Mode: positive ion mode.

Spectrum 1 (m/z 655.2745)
67.0548;3 (C5H7+)
69.0701;2 (C5H9+)
70.0655;3 (C4H8N+)
81.0702;3 (C6H9+)
83.0857;2 (C6H11+)
85.0278;2 (C4H5O2+)
86.0966;5 (C5H12N+)
93.0699;3 (C7H9+)
95.0855;3 (C7H11+)
100.9477;2
109.1013;3 (C8H13+)
126.0220;14
140.0683;5 (C5H8N4O+•)
157.1546;2
161.1327;3 (C12H17+)
235.2448;2
294.0811;2 (C8H14N4O8+•)
332.2234;4 (C20H30NO3+)
427.1287;2 (C25H19N2O5+)
596.2659;9
655.2768;100 (C36H39N4O8+ precursor)
Call: Best ion formula, uncertain: C36H39N4O8+. (p = 0.51). Retention 254 s.

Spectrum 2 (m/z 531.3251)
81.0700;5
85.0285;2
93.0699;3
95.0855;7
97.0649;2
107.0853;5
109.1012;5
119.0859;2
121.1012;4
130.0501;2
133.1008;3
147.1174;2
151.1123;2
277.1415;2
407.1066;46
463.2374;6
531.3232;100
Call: Small ions: 133.1008 C10H13+, 119.0859 C9H11+, 109.1012 C8H13+, 107.0853 C8H11+, 95.0855 C7H11+, 93.0699 C7H9+, 81.0700 C6H9+. Retention 249 s.

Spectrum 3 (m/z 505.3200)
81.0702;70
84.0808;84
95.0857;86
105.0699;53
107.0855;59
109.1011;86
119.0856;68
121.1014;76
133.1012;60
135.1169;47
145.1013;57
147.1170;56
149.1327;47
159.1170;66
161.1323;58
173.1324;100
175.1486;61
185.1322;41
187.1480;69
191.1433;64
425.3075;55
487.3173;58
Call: Small ions: 173.1324 C13H17+, 161.1323 C12H17+, 159.1170 C12H15+, 149.1327 C11H17+, 147.1170 C11H15+, 145.1013 C11H13+, 135.1169 C10H15+, 133.1012 C10H13+, 119.0856 C9H11+, 109.1011 C8H13+, 107.0855 C8H11+, 105.0699 C8H9+, 95.0857 C7H11+, 84.0808 C5H10N+, 81.0702 C6H9+. Retention 254 s.

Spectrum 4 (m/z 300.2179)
67.0546;28 (C5H7+)
69.0704;22 (C5H9+)
79.0546;34 (C6H7+)
81.0700;38 (C6H9+)
83.0856;18 (C6H11+)
85.0649;15 (C5H9O+)
93.0700;50 (C7H9+)
95.0855;37 (C7H11+)
97.1012;8 (C7H13+)
107.0856;36 (C8H11+ (C8H19NO4 lost))
109.1013;31 (C8H13+ (C8H17NO4 lost))
119.0855;22 (C9H11+ (C7H19NO4 lost))
121.1013;24
123.1170;18 (C9H15+ (C7H15NO4 lost))
125.0597;8 (C7H9O2+ (C9H21NO2 lost))
125.0962;8 (C8H13O+ (C8H17NO3 lost))
131.0858;19 (C10H11+ (C6H19NO4 lost))
135.0810;9 (C9H11O+ (C7H19NO3 lost))
135.1166;9 (C10H15+ (C6H15NO4 lost))
161.1326;20 (C12H17+ (C4H13NO4 lost))
163.1482;100 (C12H19+ (C4H11NO4 lost))
283.1723;54
Call: Likely formula C16H26O4 ([M+NH4]+, ion C16H30NO4+). This scan alone may not settle the call. (p = 0.88). Retention 250 s.

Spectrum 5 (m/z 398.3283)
55.0548;6 (C4H7+)
67.0546;10 (C5H7+)
69.0702;8 (C5H9+)
71.0860;7 (C5H11+)
79.0544;5 (C6H7+)
81.0701;18 (C6H9+)
83.0856;5 (C6H11+)
93.0699;8 (C7H9+)
95.0858;16 (C7H11+)
102.0914;18 (C5H12NO+)
105.0700;5 (C8H9+)
107.0855;8 (C8H11+)
109.1013;11 (C8H13+)
119.0854;5 (C9H11+)
121.1013;8
147.1170;5 (C11H15+)
161.1328;6 (C12H17+)
317.1793;7
335.1886;16
379.3123;15
380.3129;5
398.3270;100 (C23H44NO4+ precursor)
Call: Best ion formula, uncertain: C23H44NO4+. This scan alone may not settle the call. (p = 0.68). Retention 258 s.

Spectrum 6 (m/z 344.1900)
57.0704;28 (C4H9+)
67.0547;36 (C5H7+)
69.0702;23 (C5H9+)
71.0860;29 (C5H11+)
81.0701;68 (C6H9+)
93.0700;28 (C7H9+)
95.0856;87 (C7H11+)
107.0857;36 (C8H11+)
109.1012;49 (C8H13+)
119.0857;23 (C9H11+)
121.1014;24
155.1433;48 (C10H19O+ (C7H11NO3S lost))
177.0541;39 (C10H9O3+ (C7H21NOS lost))
222.1856;91 (C14H24NO+ (C3H6O3S lost))
223.1691;44 (C14H23O2+ (C3H7NO2S lost))
239.1464;100 (C14H23OS+ (C3H7NO3 lost))
240.1963;26 (C14H26NO2+ (C3H4O2S lost))
249.1326;41 (C15H21OS+ (C2H9NO3 lost))
258.1375;27
272.1354;26
280.1726;35 (C16H26NOS+ (CH2O2 + H2O lost))
344.1899;85 (C17H30NO4S+ precursor)
Call: Likely formula C17H29NO4S ([M+H]+, ion C17H30NO4S+). (p = 0.72). Retention 248 s.

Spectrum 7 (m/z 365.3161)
67.0546;7 (C5H7+)
70.0655;34 (C4H8N+)
72.0811;100 (C4H10N+)
81.0701;11 (C6H9+)
89.1075;7 (C4H13N2+)
93.0701;10 (C7H9+)
95.0856;9 (C7H11+)
105.0700;12 (C8H9+)
119.0855;11 (C9H11+)
121.1013;7
126.0526;10
133.1011;9 (C10H13+)
138.1275;8 (C9H16N+)
175.1480;9 (C13H19+ (C9H22N2O2 lost))
217.1946;9 (C16H25+ (C6H16N2O2 lost))
259.2043;9
262.2153;7 (C17H28NO+ (C5H13NO lost))
307.2716;10
330.2790;57 (C22H36NO+ (H2O + NH3 lost))
331.2827;15
347.3057;76 (C22H39N2O+ (H2O lost))
348.3092;18
Call: A weak lead: FA 18:3;O amide of putrescine, C22H40N2O2, [M+H]+. (p = 0.81). Retention 254 s.

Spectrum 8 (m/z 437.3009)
71.0859;11 (C5H11+)
83.0857;7 (C6H11+)
84.0809;13 (C5H10N+)
97.1012;17 (C7H13+)
99.0805;7 (C6H11O+)
107.0856;7 (C8H11+)
125.0961;17 (C8H13O+)
130.0863;7 (C6H12NO2+)
204.1748;100 (C14H22N+)
205.1780;14
258.1853;9 (C17H24NO+ (C7H17NO4 lost))
267.2065;77 (C15H27N2O2+ (C9H14O3 lost))
268.2098;13
275.2110;9 (C17H27N2O+ (C7H14O4 lost))
276.1953;89 (C17H26NO2+ (C7H15NO3 lost))
277.1976;17
321.2170;20 (C18H29N2O3+ (C6H12O2 lost))
339.2281;52 (C18H31N2O4+ (C6H10O lost))
340.2314;12
374.2690;8 (C23H36NO3+ (CH5NO2 lost))
419.2907;11 (C24H39N2O4+ (H2O lost))
437.3011;58 (C24H41N2O5+ precursor)
Call: Best ion formula, uncertain: C24H41N2O5+. (p = 0.64). Retention 255 s.

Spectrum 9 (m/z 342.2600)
60.0813;11 (C3H10N+)
85.0286;100 (C4H5O2+)
163.1483;5 (C12H19+ (C7H17NO4 lost))
240.2323;5 (C15H30NO+ (C4H6O3 lost))
283.1898;7 (C16H27O4+ (C3H9N lost))
293.2106;6 (C18H29O3+ (CH7NO lost))
342.2642;40 (C19H36NO4+ precursor)
Call: Best ion formula, uncertain: C19H36NO4+. (p = 0.80). Retention 257 s.

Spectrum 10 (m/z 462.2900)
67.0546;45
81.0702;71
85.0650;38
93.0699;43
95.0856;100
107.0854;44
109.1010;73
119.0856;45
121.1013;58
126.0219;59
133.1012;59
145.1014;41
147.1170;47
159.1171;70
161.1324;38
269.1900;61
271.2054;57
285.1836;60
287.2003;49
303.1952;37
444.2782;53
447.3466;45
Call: Neutral losses: H2O to 444.2782. Small ions: 161.1324 C12H17+, 159.1171 C12H15+, 147.1170 C11H15+, 145.1014 C11H13+, 133.1012 C10H13+, 119.0856 C9H11+, 109.1010 C8H13+, 107.0854 C8H11+, 95.0856 C7H11+, 93.0699 C7H9+, 81.0702 C6H9+, 67.0546 C5H7+. Retention 250 s.

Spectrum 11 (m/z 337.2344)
67.0547;1 (C5H7+)
69.0702;2 (C5H9+)
79.0545;2 (C6H7+)
81.0701;5 (C6H9+)
83.0856;2 (C6H11+)
85.0285;24 (C4H5O2+)
93.0698;4 (C7H9+)
95.0855;5 (C7H11+)
107.0490;2 (C7H7O+)
107.0855;5 (C8H11+)
109.1008;2 (C8H13+)
119.0854;1 (C9H11+)
121.1008;4
149.1328;7 (C11H17+ (C7H17NaO4 lost))
177.1270;4 (C12H17O+ (C6H17NaO3 lost))
256.1395;4
279.1584;12 (C14H24NaO4+ (C4H10 lost))
295.1658;5
319.1902;2
319.2240;26 (C18H32NaO3+ (H2O lost))
320.2267;5
337.2346;100 (C18H34NaO4+ precursor)
Call: Likely formula C18H34O4 ([M+Na]+, ion C18H34NaO4+). This scan alone may not settle the call. (p = 0.90). Retention 252 s.

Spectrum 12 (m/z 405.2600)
62.9822;100
67.0546;18 (C5H7+)
69.0701;12 (C5H9+)
81.0701;48 (C6H9+)
93.0700;14 (C7H9+)
95.0856;51 (C7H11+)
105.0700;18 (C8H9+)
107.0856;19 (C8H11+)
109.1013;24 (C8H13+)
123.1169;13 (C9H15+)
126.9436;14
137.1328;12 (C10H17+)
145.1013;14 (C11H13+)
279.2320;25 (C18H31O2+ (C6H6O3 lost))
323.1957;54
324.1979;14
341.2069;39
341.2479;16 (C23H33O2+ (CH2O2 + H2O lost))
351.2295;12 (C24H31O2+ (3 H2O lost))
369.2437;16 (C24H33O3+ (2 H2O lost))
387.2543;15 (C24H35O4+ (H2O lost))
405.2650;19 (C24H37O5+ precursor)
Call: Ion formula C24H37O5+; adduct and structure open. (p = 0.99). Retention 251 s.

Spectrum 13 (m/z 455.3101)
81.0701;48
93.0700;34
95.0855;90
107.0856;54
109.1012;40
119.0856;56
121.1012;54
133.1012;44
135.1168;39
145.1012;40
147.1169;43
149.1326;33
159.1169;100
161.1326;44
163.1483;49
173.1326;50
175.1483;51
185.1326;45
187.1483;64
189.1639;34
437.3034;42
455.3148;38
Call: Candidate ion formulas, none certain: C24H43N2O6+ (100% of fragment height). Top candidate: [M+H]+ of C24H42N2O6. Under C24H43N2O6+: main product ions: 437.3034 C24H41N2O5+, 189.1639 C14H21+, 187.1483 C14H19+, 185.1326 C14H17+, 175.1483 C13H19+, 173.1326 C13H17+, 163.1483 C12H19+, 161.1326 C12H17+, 159.1169 C12H15+, 149.1326 C11H17+, 147.1169 C11H15+, 145.1012 C11H13+, 135.1168 C10H15+, 133.1012 C10H13+, 119.0856 C9H11+, 109.1012 C8H13+, 107.0856 C8H11+, 95.0855 C7H11+, 93.0700 C7H9+, 81.0701 C6H9+. Retention 253 s.

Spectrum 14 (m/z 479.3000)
81.0701;35 (C6H9+)
85.0285;49 (C4H5O2+)
93.0700;32 (C7H9+)
95.0858;68 (C7H11+)
107.0855;42 (C8H11+)
109.1013;37 (C8H13+)
126.0222;55
145.1011;44 (C11H13+)
147.1168;33 (C11H15+)
159.1175;40 (C12H15+)
161.1331;28 (C12H17+)
165.0547;27 (C9H9O3+)
173.1326;29 (C13H17+)
199.1481;30 (C15H19+)
251.1796;46 (C19H23+)
253.1945;33 (C19H25+)
269.1899;56 (C19H25O+)
271.2050;45 (C19H27O+)
287.2000;76 (C19H27O2+ (C8H16O5 lost))
305.2108;100 (C19H29O3+ (C8H14O4 lost))
337.2525;32 (C24H33O+ (C3H10O6 lost))
462.2671;44
Call: Best ion formula, uncertain: C27H43O7+. (p = 0.53). Retention 256 s.

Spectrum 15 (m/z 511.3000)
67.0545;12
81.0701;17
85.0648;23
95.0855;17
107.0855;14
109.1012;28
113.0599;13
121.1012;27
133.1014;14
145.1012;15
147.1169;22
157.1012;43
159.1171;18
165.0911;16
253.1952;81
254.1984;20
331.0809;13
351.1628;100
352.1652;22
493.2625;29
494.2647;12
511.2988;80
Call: Small ions: 159.1171 C12H15+, 157.1012 C12H13+, 147.1169 C11H15+, 145.1012 C11H13+, 133.1014 C10H13+, 109.1012 C8H13+, 107.0855 C8H11+, 95.0855 C7H11+, 81.0701 C6H9+, 67.0545 C5H7+. Retention 255 s.

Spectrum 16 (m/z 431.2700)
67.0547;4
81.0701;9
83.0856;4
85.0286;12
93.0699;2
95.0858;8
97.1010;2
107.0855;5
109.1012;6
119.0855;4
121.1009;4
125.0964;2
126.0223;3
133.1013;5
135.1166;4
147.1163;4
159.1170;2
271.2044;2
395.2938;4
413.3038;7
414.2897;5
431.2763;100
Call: Neutral losses: HCl to 395.2938. Small ions: 159.1170 C12H15+, 147.1163 C11H15+, 135.1166 C10H15+, 133.1013 C10H13+, 119.0855 C9H11+, 109.1012 C8H13+, 107.0855 C8H11+, 97.1010 C7H13+, 95.0858 C7H11+, 93.0699 C7H9+, 85.0286 C4H5O2+, 83.0856 C6H11+, 81.0701 C6H9+, 67.0547 C5H7+. Retention 258 s.

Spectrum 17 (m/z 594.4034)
81.0701;41 (C6H9+)
95.0856;83 (C7H11+)
107.0854;41 (C8H11+)
109.1013;49 (C8H13+)
119.0855;45 (C9H11+)
121.1013;65
126.0220;34
133.1014;64 (C10H13+)
145.1013;36 (C11H13+)
147.1169;45 (C11H15+)
149.1326;54 (C11H17+)
159.1170;50 (C12H15+)
161.1322;52 (C12H17+)
173.1325;35 (C13H17+)
177.1637;45 (C13H21+)
180.1018;53 (C10H14NO2+)
189.1640;100 (C14H21+)
201.1635;50 (C15H21+)
207.1746;77 (C14H23O+)
249.1841;49 (C16H25O2+)
425.3408;68 (C29H45O2+ (C4H11NO6 lost))
437.3419;89 (C30H45O2+ (C3H11NO6 lost))
Call: Best ion formula, uncertain: C33H56NO8+. This scan alone may not settle the call. (p = 0.80). Retention 252 s.

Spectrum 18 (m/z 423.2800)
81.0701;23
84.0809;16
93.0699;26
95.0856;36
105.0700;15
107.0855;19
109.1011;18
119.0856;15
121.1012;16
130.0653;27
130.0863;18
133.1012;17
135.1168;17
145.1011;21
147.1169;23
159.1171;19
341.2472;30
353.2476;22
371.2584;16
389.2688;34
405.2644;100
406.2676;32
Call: Small ions: 159.1171 C12H15+, 147.1169 C11H15+, 145.1011 C11H13+, 135.1168 C10H15+, 133.1012 C10H13+, 130.0653 C9H8N+, 119.0856 C9H11+, 109.1011 C8H13+, 107.0855 C8H11+, 105.0700 C8H9+, 95.0856 C7H11+, 93.0699 C7H9+, 84.0809 C5H10N+, 81.0701 C6H9+. Retention 253 s.

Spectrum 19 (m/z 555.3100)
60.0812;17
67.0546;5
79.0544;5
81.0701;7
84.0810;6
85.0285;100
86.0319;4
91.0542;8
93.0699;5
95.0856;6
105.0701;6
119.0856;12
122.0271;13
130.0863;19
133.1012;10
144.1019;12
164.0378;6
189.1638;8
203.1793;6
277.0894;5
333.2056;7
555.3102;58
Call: Small ions: 133.1012 C10H13+, 119.0856 C9H11+, 105.0701 C8H9+, 95.0856 C7H11+, 93.0699 C7H9+, 91.0542 C7H7+, 85.0285 C4H5O2+, 84.0810 C5H10N+, 81.0701 C6H9+, 60.0812 C3H10N+. Retention 256 s.

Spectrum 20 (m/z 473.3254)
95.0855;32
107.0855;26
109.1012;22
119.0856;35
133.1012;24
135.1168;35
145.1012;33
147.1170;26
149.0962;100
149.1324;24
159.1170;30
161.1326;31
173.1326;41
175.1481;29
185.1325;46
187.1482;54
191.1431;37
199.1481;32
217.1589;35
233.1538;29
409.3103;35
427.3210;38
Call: Neutral losses: CH2O2 to 427.3210, CH2O2 + H2O to 409.3103. Small ions: 173.1326 C13H17+, 161.1326 C12H17+, 159.1170 C12H15+, 149.1324 C11H17+, 147.1170 C11H15+, 145.1012 C11H13+, 135.1168 C10H15+, 133.1012 C10H13+, 119.0856 C9H11+, 109.1012 C8H13+, 107.0855 C8H11+, 95.0855 C7H11+. Retention 254 s.

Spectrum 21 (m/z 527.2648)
81.0700;15 (C6H9+)
95.0855;14 (C7H11+)
97.1012;11 (C7H13+)
109.1011;15 (C8H13+)
119.0857;11 (C9H11+)
143.0854;13 (C11H11+)
145.1012;22 (C11H13+)
157.1015;13 (C12H13+)
159.1171;15 (C12H15+)
171.1166;13 (C13H15+)
209.1331;11 (C16H17+)
251.1795;100 (C19H23+)
252.1829;22
267.1738;19 (C19H23O+)
269.1891;12 (C19H25O+)
349.1471;57 (C19H25O4S+ (C8H18O4 lost))
350.1496;17
393.2790;49
394.2816;15
411.2894;69
412.2932;23
429.3006;17 (C27H41O4+ (H2O4S lost))
Call: Best ion formula, uncertain: C27H43O8S+. This ion alone may not settle the call. (p = 0.73). Retention 250 s.

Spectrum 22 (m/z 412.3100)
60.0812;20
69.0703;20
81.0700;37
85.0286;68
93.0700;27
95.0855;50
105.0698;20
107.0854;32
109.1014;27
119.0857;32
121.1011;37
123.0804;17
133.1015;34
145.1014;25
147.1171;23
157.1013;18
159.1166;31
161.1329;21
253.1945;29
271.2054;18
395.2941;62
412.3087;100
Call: Small ions: 161.1329 C12H17+, 159.1166 C12H15+, 157.1013 C12H13+, 147.1171 C11H15+, 145.1014 C11H13+, 133.1015 C10H13+, 119.0857 C9H11+, 109.1014 C8H13+, 107.0854 C8H11+, 105.0698 C8H9+, 95.0855 C7H11+, 93.0700 C7H9+, 85.0286 C4H5O2+, 81.0700 C6H9+, 69.0703 C5H9+, 60.0812 C3H10N+. Retention 253 s.

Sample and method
Organism: Mus musculus
MS platform: Q Exactive
Preparation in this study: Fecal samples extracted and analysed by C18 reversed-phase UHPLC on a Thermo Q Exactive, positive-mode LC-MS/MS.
Treatment: control (no sleep disruption)
Method: C18 RP UHPLC, Q Exactive, positive mode
Strain: C57BL/6N
Medium: regular chow diet
Material: feces
Latitude and longitude as deposited: 42.06 N, 87.67 W
Time: day 4 of sleep disruption
Project: ONR MouseStudy
Tags: Sleep Disruption
MassIVE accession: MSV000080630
